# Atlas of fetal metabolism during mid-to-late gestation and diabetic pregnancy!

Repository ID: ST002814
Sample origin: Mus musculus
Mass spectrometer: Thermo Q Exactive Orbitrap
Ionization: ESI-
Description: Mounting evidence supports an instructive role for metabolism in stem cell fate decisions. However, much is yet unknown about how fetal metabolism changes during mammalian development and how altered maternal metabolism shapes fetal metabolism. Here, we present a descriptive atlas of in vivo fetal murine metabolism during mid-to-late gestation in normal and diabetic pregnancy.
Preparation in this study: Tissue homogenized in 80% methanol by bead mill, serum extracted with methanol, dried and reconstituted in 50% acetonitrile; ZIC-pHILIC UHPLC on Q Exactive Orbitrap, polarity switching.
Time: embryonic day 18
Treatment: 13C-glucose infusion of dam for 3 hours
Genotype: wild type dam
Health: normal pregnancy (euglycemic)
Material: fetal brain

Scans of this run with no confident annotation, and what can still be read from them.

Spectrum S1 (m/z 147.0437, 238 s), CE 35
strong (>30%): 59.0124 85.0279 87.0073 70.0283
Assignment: Ion formula probably C3H8N4OP-. May be an in-source fragment. The spectrum may be mixed.

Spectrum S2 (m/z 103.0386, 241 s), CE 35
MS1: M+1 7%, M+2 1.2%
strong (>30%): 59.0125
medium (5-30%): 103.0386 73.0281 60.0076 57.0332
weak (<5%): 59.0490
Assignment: Precursor loses CH2O to 73.0281, CH2O2 to 57.0332. Formula: undetermined. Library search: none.

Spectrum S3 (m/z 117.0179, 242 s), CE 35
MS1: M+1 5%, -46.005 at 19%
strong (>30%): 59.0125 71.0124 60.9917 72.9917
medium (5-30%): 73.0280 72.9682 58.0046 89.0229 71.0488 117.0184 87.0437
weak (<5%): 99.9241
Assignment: Precursor loses CO to 89.0229, CO2 to 73.0280, CH2O2 to 71.0124. Formula: undetermined. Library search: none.
